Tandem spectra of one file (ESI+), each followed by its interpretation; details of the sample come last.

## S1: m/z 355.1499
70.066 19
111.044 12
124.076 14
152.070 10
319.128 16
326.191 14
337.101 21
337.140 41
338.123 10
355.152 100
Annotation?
Best ion formula, uncertain: C16H23N2O7+. Another ion of the same compound would help confirm this. RT = 183 s.
Peak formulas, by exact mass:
- 70.066 = C4H8N+
- 111.044 = C6H7O2+
- 124.076 = C7H10NO+
- 337.140 = C16H21N2O6+
- 355.152 = precursor

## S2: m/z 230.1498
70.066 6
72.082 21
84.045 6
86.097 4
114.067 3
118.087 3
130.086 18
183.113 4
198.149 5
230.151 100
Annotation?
Small ions: 130.086 C6H12NO2+, 118.087 C5H12NO2+, 114.067 C4H8N3O+, 86.097 C5H12N+, 84.045 C4H6NO+, 72.082 C4H10N+. Candidate ion formulas, none certain: C10H20N3O3+ (score 0.32, explains 74%). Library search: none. RT = 184 s

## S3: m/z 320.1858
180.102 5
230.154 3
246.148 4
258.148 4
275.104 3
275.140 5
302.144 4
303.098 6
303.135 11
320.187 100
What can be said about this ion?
Best ion formula, uncertain: C18H26NO4+. This scan alone may not settle the call. RT = 185 s

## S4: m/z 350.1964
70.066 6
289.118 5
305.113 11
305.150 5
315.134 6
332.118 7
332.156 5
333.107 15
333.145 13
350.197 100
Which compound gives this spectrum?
Best ion formula, uncertain: C19H28NO5+. This scan alone may not settle the call. RT = 185 s

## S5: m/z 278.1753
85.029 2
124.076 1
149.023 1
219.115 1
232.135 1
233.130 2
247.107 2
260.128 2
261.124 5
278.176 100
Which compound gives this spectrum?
Best ion formula, uncertain: C16H24NO3+. This scan alone may not settle the call. RT = 185 s

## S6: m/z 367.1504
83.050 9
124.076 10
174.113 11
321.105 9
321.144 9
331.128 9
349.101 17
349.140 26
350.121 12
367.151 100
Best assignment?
C17H23N2O7+; most likely C17H22N2O7 as [M+H]+. No structure assigned. RT = 186 s.
Peak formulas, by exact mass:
- 83.050 = C5H7O+
- 124.076 = C7H10NO+
- 174.113 = C8H16NO3+
- 349.140 = C17H21N2O6+
- 367.151 = precursor

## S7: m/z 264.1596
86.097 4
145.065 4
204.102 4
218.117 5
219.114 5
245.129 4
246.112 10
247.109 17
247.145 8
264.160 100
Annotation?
Ion formula C15H22NO3+; adduct and structure open. This scan alone may not settle the call. RT = 186 s

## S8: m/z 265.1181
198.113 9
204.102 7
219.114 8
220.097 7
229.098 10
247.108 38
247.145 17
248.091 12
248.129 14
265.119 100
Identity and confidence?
C13H17N2O4+; most likely C13H16N2O4 as [M+H]+. No structure assigned. RT = 186 s.
Peak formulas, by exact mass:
- 198.113 = C10H16NO3+
- 204.102 = C12H14NO2+
- 219.114 = C12H15N2O2+
- 220.097 = C12H14NO3+
- 229.098 = C13H13N2O2+
- 247.108 = C13H15N2O3+
- 265.119 = precursor

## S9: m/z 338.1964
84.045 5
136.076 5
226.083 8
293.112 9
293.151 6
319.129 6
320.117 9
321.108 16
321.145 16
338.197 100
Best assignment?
Best ion formula, uncertain: C18H28NO5+. Another ion of the same compound would help confirm this. RT = 186 s

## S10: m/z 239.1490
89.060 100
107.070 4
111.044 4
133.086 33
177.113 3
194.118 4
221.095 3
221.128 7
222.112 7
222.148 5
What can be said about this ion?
Likely pentaethylene glycol, OCCOCCOCCOCCOCCO (C10H22O6, [M+H]+). Likely class: Organooxygen compounds. RT = 188 s.
Peak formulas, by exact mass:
- 89.060 = C4H9O2+
- 107.070 = C4H11O3+
Candidates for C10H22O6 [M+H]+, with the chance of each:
- pentaethylene glycol, OCCOCCOCCOCCOCCO (76%)
- not listed (24%)

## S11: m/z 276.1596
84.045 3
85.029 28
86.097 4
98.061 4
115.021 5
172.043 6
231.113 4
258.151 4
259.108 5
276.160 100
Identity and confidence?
Best ion formula, uncertain: C16H22NO3+. RT = 188 s.
Peak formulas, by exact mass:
- 84.045 = C4H6NO+
- 85.029 = C4H5O2+
- 86.097 = C5H12N+
- 98.061 = C5H8NO+
- 276.160 = precursor

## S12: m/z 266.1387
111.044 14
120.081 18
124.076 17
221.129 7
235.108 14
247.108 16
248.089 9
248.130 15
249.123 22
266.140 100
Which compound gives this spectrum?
Best ion formula, uncertain: C14H20NO4+. RT = 188 s.
Peak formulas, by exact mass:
- 111.044 = C6H7O2+
- 120.081 = C8H10N+
- 124.076 = C7H10NO+
- 248.130 = C14H18NO3+
- 266.140 = precursor

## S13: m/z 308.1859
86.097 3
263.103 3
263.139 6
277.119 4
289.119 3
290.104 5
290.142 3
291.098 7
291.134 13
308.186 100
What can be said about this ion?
Best ion formula, uncertain: C17H26NO4+. RT = 189 s

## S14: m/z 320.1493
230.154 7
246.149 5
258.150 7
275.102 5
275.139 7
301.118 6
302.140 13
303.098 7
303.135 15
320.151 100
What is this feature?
C17H22NO5+; most likely C17H21NO5 as [M+H]+. No structure assigned. RT = 189 s.
Peak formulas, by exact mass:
- 230.154 = C15H20NO+
- 258.150 = C16H20NO2+
- 302.140 = C17H20NO4+
- 320.151 = precursor

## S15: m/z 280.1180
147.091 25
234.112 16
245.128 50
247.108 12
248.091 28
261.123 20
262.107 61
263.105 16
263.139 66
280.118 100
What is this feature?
C14H18NO5+; most likely C14H17NO5 as [M+H]+. No structure assigned. RT = 189 s

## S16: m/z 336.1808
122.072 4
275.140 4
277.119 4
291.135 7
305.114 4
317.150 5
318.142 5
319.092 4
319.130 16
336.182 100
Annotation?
Best ion formula, uncertain: C18H26NO5+. This scan alone may not settle the call. RT = 192 s

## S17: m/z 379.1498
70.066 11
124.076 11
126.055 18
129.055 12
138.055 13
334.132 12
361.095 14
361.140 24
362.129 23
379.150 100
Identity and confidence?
Best ion formula, uncertain: C18H23N2O7+. RT = 192 s.
Peak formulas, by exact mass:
- 70.066 = C4H8N+
- 124.076 = C7H10NO+
- 126.055 = C6H8NO2+
- 129.055 = C6H9O3+
- 138.055 = C7H8NO2+
- 361.140 = C18H21N2O6+
- 379.150 = precursor

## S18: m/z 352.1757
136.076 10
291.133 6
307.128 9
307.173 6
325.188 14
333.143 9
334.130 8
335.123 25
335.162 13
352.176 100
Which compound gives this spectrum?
Best ion formula, uncertain: C18H26NO6+. The call may need more than this one scan. RT = 192 s

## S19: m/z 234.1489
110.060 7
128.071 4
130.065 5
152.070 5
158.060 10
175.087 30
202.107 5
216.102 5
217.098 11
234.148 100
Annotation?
Best ion formula, uncertain: C14H20NO2+. This scan alone may not settle the call. RT = 192 s

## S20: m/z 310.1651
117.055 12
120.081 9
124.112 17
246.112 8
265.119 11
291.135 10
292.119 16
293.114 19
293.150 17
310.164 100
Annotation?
Best ion formula, uncertain: C16H24NO5+. Another ion of the same compound would help confirm this. RT = 193 s.
Peak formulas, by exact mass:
- 117.055 = C5H9O3+
- 120.081 = C8H10N+
- 124.112 = C8H14N+
- 310.164 = precursor

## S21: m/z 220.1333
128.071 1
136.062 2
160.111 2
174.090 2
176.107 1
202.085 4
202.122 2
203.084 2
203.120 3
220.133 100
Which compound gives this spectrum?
C13H18NO2+; most likely C13H17NO2 as [M+H]+. No structure assigned. RT = 193 s

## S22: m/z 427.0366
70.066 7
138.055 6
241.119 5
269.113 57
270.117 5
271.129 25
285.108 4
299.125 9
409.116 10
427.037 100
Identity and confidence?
Small ions: 138.055 C7H8NO2+, 70.066 C4H8N+. No formula scored well. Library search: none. RT = 193 s

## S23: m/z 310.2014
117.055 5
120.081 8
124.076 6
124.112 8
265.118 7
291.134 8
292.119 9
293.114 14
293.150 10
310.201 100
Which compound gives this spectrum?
Best ion formula, uncertain: C17H28NO4+. The call may need more than this one scan. RT = 193 s

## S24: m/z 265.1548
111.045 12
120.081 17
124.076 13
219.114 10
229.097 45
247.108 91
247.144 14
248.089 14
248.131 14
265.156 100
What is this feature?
Ion formula C14H21N2O3+; adduct and structure open. This scan alone may not settle the call. RT = 193 s

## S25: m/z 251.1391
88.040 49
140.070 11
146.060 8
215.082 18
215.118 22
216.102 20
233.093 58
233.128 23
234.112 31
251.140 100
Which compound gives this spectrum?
Ion formula C13H19N2O3+; adduct and structure open. RT = 194 s.
Peak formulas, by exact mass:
- 88.040 = C3H6NO2+
- 140.070 = C7H10NO2+
- 146.060 = C9H8NO+
- 215.118 = C13H15N2O+
- 216.102 = C13H14NO2+
- 233.128 = C13H17N2O2+
- 234.112 = C13H16NO3+
- 251.140 = precursor

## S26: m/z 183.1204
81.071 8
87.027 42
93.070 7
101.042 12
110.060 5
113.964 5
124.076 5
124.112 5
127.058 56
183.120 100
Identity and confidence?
Best ion formula, uncertain: C11H19S+. RT = 195 s.
Peak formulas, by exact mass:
- 81.071 = C6H9+
- 87.027 = C4H7S+
- 93.070 = C7H9+
- 101.042 = C5H9S+
- 127.058 = C7H11S+
- 183.120 = precursor

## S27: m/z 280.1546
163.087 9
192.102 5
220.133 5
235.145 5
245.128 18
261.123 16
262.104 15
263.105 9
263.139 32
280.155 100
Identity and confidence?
Best ion formula, uncertain: C15H22NO4+. This scan alone may not settle the call. RT = 196 s

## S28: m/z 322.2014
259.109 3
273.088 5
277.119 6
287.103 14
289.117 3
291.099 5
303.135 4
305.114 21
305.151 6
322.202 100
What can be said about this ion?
Best ion formula, uncertain: C18H28NO4+. RT = 196 s

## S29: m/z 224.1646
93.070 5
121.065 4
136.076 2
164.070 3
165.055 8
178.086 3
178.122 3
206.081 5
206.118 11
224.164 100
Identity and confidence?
C13H22NO2+; most likely C13H21NO2 as [M+H]+. No structure assigned. RT = 196 s

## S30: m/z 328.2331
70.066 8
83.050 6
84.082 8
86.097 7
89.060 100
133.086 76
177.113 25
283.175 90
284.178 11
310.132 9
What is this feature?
C14H34NO7+; most likely C14H30O7 as [M+NH4]+. No structure assigned. Likely class: Organooxygen compounds. RT = 197 s.
Peak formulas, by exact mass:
- 83.050 = C5H7O+
- 89.060 = C4H9O2+
- 177.113 = C8H17O4+
- 283.175 = C12H27O7+
Candidates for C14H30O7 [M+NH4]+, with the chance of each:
- CCOCCOCCOCCOCCOCCOCCO (12%)
- CCC(O)COCCOCCOCCOCCOCCO (3%)
- not listed (85%)

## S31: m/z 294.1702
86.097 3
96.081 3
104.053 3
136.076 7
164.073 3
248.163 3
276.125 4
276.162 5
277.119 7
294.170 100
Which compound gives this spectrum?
Ion formula C16H24NO4+; adduct and structure open. RT = 197 s

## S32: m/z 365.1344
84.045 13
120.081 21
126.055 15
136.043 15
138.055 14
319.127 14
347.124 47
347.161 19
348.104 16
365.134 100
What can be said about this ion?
Best ion formula, uncertain: C17H21N2O7+. This scan alone may not settle the call. RT = 197 s.
Peak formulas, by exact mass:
- 84.045 = C4H6NO+
- 120.081 = C8H10N+
- 126.055 = C6H8NO2+
- 138.055 = C7H8NO2+
- 347.124 = C17H19N2O6+
- 365.134 = precursor

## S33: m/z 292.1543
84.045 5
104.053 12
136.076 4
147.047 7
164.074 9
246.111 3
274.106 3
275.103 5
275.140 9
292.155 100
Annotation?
Best ion formula, uncertain: C16H22NO4+. This scan alone may not settle the call. RT = 198 s

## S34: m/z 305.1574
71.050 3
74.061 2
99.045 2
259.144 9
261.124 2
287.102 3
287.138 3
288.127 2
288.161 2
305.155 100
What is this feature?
Small ions: 99.045 C5H7O2+, 74.061 C3H8NO+. No formula scored well. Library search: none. RT = 198 s

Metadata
Source given for the study: environmental samples
Method: laboratory 12
Material: algae extract 15% in marine DOM
Extract: PPL solid-phase extraction
Study: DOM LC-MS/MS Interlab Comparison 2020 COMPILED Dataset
